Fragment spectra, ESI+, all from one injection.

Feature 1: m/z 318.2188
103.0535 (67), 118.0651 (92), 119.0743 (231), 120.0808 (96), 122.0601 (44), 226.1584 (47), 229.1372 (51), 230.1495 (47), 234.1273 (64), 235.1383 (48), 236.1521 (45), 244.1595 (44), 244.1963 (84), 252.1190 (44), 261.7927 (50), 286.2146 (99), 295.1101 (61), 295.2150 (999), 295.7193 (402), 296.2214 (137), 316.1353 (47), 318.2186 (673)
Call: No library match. No confident formula. By mass alone: 120.0808 C8H10N+, 118.0651 C8H8N+. tR 3.1 min.

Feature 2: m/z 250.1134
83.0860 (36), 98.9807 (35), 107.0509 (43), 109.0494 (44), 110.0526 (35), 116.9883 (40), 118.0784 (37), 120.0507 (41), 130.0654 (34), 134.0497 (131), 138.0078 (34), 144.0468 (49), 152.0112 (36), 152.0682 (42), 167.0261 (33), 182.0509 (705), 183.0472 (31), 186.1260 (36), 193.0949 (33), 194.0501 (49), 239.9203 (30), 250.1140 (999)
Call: Tentative composition C11H16N5S+. Confidence 0.58. tR 3.1 min.
Candidates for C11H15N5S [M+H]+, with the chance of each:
- N-(3-methylbut-2-enyl)-2-methylsulfanyl-7H-purin-6-amine, CSc1nc(NCC=C(C)C)c2[nH]cnc2n1, p=0.20
- other, p=0.80
Peak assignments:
- 83.0860 C6H11+
- 130.0654 C9H8N+
- 182.0509 C6H8N5S+ (loss of C5H8)
- 194.0501 C7H8N5S+ (loss of C4H8)
- 250.1140 precursor

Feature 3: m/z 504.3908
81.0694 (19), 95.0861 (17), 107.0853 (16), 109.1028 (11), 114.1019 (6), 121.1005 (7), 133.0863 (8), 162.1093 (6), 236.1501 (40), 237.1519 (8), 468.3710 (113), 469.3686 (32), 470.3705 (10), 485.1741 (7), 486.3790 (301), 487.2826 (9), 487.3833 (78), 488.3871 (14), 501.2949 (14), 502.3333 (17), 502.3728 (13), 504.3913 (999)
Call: Tentative composition C27H54NO7+. Confidence 0.65. tR 3.1 min.
Peak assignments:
- 81.0694 C6H9+
- 95.0861 C7H11+
- 107.0853 C8H11+
- 236.1501 C10H22NO5+
- 468.3710 C27H50NO5+ (loss of 2 H2O)
- 486.3790 C27H52NO6+ (loss of H2O)
- 504.3913 precursor

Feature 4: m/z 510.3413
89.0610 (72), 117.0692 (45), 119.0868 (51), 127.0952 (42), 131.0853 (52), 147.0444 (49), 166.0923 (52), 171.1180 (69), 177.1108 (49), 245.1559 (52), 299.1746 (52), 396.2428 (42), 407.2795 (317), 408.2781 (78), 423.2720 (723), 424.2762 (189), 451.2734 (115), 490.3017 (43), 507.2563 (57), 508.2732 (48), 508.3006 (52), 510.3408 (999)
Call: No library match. No confident formula. By mass alone: 171.1180 C13H15+, 131.0853 C10H11+, 119.0868 C9H11+, 89.0610 C4H9O2+. tR 3.1 min.

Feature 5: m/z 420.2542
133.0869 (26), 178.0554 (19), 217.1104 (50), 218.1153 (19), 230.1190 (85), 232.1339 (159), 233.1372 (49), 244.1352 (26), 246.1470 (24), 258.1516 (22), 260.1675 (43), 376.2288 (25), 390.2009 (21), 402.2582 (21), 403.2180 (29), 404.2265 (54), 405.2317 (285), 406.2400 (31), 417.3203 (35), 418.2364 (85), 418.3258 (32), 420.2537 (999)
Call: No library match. No confident formula. By mass alone: 133.0869 C6H13O3+. tR 2.8 min.

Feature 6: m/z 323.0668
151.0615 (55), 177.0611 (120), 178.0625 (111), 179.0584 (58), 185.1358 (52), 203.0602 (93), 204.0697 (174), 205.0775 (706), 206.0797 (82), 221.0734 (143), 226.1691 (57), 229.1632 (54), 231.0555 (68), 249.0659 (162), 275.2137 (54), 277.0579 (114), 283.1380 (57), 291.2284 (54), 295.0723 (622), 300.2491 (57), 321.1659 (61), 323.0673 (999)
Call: Likely formula C17H10N2O5 ([M+H]+, ion C17H11N2O5+). Confidence 0.81. tR 3.0 min.
Peak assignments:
- 204.0697 C14H8N2+•
- 205.0775 C14H9N2+
- 249.0659 C15H9N2O2+ (loss of C2H2O3)
- 295.0723 C16H11N2O4+ (loss of CO)
- 323.0673 precursor

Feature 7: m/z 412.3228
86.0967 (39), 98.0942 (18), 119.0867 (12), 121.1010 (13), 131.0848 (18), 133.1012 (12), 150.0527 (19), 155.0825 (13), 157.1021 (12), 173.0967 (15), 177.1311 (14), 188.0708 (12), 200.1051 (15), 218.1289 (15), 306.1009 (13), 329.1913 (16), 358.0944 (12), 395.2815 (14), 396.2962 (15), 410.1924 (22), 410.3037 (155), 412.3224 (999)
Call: Composition C27H42NO2+; not identified further. tR 2.9 min.

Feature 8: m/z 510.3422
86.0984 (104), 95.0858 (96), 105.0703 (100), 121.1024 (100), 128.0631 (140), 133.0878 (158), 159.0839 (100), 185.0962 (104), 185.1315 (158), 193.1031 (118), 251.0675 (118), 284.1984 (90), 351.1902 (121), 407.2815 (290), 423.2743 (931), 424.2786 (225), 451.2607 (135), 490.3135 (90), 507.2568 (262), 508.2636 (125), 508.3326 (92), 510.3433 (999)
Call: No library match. No confident formula. By mass alone: 121.1024 C9H13+, 105.0703 C8H9+, 95.0858 C7H11+. tR 3.1 min.

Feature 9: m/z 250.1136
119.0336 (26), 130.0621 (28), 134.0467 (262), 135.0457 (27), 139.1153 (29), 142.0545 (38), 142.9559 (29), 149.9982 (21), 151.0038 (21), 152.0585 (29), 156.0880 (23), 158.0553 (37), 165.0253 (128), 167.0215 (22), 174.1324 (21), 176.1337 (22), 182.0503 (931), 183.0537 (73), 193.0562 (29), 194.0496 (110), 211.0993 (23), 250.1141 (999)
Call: Tentative composition C11H16N5S+. This scan alone may not settle the call. Confidence 0.70. tR 3.1 min.
Candidates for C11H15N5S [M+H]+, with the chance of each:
- N-(3-methylbut-2-enyl)-2-methylsulfanyl-7H-purin-6-amine, CSc1nc(NCC=C(C)C)c2[nH]cnc2n1, p=0.26
- other, p=0.74
Peak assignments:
- 134.0467 C5H4N5+
- 182.0503 C6H8N5S+ (loss of C5H8)
- 194.0496 C7H8N5S+ (loss of C4H8)
- 250.1141 precursor

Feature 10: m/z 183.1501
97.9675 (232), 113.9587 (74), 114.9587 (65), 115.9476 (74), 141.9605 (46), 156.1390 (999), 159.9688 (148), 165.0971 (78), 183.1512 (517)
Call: Likely formula C10H18N2O ([M+H]+, ion C10H19N2O+). This scan alone may not settle the call. Confidence 0.88. tR 2.8 min.
Peak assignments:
- 156.1390 C9H18NO+ (loss of HCN)
- 183.1512 precursor

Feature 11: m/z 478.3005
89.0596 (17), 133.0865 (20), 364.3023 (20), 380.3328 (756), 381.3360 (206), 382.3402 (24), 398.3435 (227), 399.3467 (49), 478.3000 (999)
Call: Tentative composition C27H44NO4S+. Likely class: Steroids and steroid derivatives. Confidence 0.63. tR 2.8 min.
Peak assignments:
- 380.3328 C27H42N+ (loss of H2O4S)
- 398.3435 C27H44NO+ (loss of SO3)
- 478.3000 precursor

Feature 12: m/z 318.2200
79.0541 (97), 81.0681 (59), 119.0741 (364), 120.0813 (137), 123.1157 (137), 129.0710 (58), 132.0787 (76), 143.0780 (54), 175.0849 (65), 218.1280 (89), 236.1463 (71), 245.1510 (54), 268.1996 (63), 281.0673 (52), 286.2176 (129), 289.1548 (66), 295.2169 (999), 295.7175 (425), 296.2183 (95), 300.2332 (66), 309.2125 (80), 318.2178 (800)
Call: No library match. No confident formula. By mass alone: 129.0710 C10H9+, 120.0813 C8H10N+, 79.0541 C6H7+. tR 3.0 min.

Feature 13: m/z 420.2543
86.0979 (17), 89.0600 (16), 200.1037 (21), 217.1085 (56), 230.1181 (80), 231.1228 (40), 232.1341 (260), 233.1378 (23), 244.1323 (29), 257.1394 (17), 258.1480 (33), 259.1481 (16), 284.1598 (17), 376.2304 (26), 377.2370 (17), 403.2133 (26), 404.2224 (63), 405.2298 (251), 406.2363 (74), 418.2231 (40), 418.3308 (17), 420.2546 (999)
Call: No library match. No confident formula. By mass alone: 89.0600 C4H9O2+. tR 2.8 min.

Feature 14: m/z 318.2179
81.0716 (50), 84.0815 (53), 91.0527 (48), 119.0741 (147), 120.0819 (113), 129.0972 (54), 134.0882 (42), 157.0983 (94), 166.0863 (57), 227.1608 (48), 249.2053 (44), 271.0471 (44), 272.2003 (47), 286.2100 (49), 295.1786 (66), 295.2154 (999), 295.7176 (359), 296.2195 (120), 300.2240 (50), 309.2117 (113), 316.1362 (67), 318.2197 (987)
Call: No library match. No confident formula. By mass alone: 120.0819 C8H10N+, 84.0815 C5H10N+. tR 3.0 min.

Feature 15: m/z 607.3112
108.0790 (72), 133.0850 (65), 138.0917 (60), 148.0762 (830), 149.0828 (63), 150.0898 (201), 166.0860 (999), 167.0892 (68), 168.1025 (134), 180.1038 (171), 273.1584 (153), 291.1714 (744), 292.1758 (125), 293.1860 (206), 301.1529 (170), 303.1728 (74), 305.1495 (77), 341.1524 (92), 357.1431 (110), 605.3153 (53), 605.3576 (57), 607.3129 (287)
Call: Tentative composition C33H43N4O7+. Confidence 0.88. tR 3.0 min.
Peak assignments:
- 138.0917 C8H12NO+
- 148.0762 C9H10NO+
- 149.0828 C7H9N4+
- 166.0860 C9H12NO2+
- 168.1025 C9H14NO2+
- 291.1714 C16H23N2O3+
- 293.1860 C16H25N2O3+
- 303.1728 C17H23N2O3+
- 305.1495 C16H21N2O4+
- 341.1524 C19H21N2O4+
- 357.1431 C14H21N4O7+
- 607.3129 precursor

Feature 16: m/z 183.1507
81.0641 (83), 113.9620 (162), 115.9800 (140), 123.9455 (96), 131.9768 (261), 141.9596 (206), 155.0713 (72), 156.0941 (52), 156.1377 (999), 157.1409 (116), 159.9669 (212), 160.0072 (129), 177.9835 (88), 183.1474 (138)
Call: Tentative composition C10H19N2O+. This scan alone may not settle the call. Some main peaks are unassigned, so the spectrum may be mixed. tR 2.8 min.

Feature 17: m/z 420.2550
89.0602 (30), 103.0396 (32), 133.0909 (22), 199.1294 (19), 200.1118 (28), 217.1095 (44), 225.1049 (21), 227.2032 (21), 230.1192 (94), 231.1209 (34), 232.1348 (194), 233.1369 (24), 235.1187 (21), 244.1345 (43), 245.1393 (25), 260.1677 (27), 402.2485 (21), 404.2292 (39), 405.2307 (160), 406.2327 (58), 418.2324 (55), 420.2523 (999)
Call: Tentative composition C27H34NO3+. Confidence 0.60. tR 2.8 min.
Peak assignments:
- 103.0396 C4H7O3+
- 217.1095 C13H15NO2+•
- 230.1192 C14H16NO2+
- 232.1348 C14H18NO2+
- 244.1345 C15H18NO2+
- 405.2307 C26H31NO3+•
- 420.2523 precursor

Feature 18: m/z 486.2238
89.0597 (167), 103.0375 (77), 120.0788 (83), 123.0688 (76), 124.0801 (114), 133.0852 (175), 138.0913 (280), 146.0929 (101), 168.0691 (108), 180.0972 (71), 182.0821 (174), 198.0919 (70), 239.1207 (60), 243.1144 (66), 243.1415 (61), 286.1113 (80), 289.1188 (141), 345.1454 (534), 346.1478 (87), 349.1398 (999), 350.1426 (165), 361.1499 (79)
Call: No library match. No confident formula. By mass alone: 89.0597 C4H9O2+. Often a marker: 89.0597 (polyethylene glycol unit); isomers are possible. tR 2.7 min.

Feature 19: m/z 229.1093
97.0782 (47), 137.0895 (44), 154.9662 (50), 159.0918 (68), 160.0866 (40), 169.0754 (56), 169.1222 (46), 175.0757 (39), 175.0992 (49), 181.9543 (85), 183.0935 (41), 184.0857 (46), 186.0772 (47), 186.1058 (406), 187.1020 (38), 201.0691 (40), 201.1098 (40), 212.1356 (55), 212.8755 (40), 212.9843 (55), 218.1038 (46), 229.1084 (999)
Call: Tentative composition C12H13N4O+. The call may need more than this one scan. tR 2.7 min.

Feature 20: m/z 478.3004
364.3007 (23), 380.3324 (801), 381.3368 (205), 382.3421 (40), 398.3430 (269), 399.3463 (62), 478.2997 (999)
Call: Tentative composition C27H44NO4S+. Confidence 0.63. tR 2.9 min.
Peak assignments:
- 380.3324 C27H42N+ (loss of H2O4S)
- 398.3430 C27H44NO+ (loss of SO3)
- 478.2997 precursor

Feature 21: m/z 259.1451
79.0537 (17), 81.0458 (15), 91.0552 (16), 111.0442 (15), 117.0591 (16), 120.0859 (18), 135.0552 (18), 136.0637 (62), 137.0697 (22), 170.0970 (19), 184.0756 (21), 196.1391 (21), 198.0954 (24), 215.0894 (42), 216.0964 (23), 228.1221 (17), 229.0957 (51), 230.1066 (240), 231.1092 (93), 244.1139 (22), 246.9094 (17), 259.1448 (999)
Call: Likely formula C15H18N2O2 ([M+H]+, ion C15H19N2O2+). Confidence 0.84. tR 2.9 min.
Peak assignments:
- 79.0537 C6H7+
- 81.0458 C4H5N2+
- 91.0552 C7H7+
- 111.0442 C6H7O2+
- 135.0552 C7H7N2O+
- 136.0637 C7H8N2O+•
- 170.0970 C12H12N+ (loss of C3H7NO2)
- 184.0756 C12H10NO+ (loss of C3H9NO)
- 230.1066 C13H14N2O2+•
- 259.1448 precursor

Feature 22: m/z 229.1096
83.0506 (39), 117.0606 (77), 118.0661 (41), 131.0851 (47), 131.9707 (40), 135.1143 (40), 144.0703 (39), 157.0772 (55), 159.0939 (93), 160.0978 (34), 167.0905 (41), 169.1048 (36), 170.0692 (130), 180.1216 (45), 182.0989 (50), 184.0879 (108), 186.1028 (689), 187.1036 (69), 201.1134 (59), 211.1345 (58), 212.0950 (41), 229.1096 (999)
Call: Tentative composition C12H13N4O+. The call may need more than this one scan. Confidence 0.80. tR 2.7 min.
Peak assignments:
- 118.0661 C8H8N+
- 131.0851 C10H11+ (loss of C2H2N4O)
- 157.0772 C10H9N2+ (loss of C2H4N2O)
- 184.0879 C11H10N3+ (loss of CH3NO)
- 186.1028 C11H12N3+ (loss of HNCO)
- 201.1134 C11H13N4+ (loss of CO)
- 229.1096 precursor

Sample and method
Organism: Homo sapiens
Acquired on: maXis
Study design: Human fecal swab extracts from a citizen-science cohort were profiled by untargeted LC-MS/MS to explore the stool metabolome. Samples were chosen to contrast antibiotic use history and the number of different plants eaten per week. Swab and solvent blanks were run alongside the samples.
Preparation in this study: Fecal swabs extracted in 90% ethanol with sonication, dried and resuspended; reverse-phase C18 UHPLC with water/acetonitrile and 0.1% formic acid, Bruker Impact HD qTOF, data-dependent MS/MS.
Material: feces (swab extract)
Extract: 90% ethanol
Dataset: AMG 500 09202016
Accession: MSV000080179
